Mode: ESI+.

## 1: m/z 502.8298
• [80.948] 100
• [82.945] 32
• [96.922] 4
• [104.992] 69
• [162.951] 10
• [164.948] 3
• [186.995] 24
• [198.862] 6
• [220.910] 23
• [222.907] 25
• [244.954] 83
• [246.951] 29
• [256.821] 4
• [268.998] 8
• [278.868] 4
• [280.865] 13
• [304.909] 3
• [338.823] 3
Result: Likely inorganic or metal-containing ion. (p = 0.80).

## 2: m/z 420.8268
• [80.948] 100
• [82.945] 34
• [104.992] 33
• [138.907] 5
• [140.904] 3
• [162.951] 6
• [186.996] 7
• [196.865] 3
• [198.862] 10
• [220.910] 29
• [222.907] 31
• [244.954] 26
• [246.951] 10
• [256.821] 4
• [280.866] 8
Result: Likely inorganic or metal-containing ion. (p = 0.80).

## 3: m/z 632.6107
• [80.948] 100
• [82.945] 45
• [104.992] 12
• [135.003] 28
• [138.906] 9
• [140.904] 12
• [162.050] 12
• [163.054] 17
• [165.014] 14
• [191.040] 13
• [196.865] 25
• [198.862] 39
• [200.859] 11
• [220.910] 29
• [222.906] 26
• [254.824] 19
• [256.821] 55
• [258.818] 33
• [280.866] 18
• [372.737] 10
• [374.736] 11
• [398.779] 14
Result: Likely inorganic or metal-containing ion. (p = 0.65).

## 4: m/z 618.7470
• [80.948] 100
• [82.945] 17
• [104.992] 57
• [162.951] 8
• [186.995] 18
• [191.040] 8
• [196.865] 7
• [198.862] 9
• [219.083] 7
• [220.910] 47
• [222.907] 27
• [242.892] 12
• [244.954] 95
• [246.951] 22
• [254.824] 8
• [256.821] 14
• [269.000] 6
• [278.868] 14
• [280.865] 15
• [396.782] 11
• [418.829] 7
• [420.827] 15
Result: Likely inorganic or metal-containing ion. (p = 0.65).

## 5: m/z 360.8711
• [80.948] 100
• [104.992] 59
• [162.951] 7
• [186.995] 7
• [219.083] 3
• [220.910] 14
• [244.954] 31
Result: Likely inorganic or metal-containing ion. (p = 0.80).

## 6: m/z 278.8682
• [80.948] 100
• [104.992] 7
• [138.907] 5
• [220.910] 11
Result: Likely inorganic or metal-containing ion. (p = 0.80).

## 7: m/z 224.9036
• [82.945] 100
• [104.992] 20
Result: Ion formula probably C4H5Cl4O2+. (p = 0.72).
Peak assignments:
  82.945: CHCl2+

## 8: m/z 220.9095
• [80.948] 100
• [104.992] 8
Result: Probably not a sample metabolite as such: salt cluster ion, C2H3O2Cl2Na4+. (p = 0.97).

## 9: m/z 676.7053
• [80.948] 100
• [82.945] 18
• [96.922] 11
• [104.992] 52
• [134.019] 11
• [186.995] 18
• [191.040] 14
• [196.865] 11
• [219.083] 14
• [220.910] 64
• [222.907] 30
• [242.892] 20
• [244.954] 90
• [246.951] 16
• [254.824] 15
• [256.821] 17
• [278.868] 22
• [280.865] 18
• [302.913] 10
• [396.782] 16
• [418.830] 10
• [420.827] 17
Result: Likely inorganic or metal-containing ion. (p = 0.65).

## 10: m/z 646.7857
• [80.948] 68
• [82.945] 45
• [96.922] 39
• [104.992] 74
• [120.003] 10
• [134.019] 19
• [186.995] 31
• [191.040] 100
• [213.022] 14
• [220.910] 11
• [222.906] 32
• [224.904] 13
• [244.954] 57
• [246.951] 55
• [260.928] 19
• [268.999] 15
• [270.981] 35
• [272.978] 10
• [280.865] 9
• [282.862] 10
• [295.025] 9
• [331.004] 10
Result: Likely inorganic or metal-containing ion. (p = 0.65).

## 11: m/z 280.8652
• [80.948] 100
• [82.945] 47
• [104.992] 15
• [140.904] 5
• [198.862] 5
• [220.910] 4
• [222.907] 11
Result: Likely inorganic or metal-containing ion. (p = 0.65).

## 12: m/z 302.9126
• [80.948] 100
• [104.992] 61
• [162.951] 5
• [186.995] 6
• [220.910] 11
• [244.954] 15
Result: Likely inorganic or metal-containing ion. (p = 0.80).

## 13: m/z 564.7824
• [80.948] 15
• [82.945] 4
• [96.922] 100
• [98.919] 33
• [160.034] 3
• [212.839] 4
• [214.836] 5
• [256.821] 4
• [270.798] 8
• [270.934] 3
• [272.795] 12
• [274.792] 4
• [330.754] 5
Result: Likely inorganic or metal-containing ion. (p = 0.65).

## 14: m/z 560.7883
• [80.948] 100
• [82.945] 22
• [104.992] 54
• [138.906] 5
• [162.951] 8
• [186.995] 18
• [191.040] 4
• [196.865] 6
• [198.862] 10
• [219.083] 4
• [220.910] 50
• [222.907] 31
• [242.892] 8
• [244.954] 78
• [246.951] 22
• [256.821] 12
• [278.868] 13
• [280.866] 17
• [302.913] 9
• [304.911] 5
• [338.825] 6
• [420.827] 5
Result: Likely inorganic or metal-containing ion. (p = 0.65).

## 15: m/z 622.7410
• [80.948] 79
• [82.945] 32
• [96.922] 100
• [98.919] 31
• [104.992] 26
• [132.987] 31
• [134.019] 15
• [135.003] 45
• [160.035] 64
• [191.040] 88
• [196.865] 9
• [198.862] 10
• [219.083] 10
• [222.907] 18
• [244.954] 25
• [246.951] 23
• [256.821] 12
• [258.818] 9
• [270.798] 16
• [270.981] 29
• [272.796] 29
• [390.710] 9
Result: Likely inorganic or metal-containing ion. (p = 0.65).
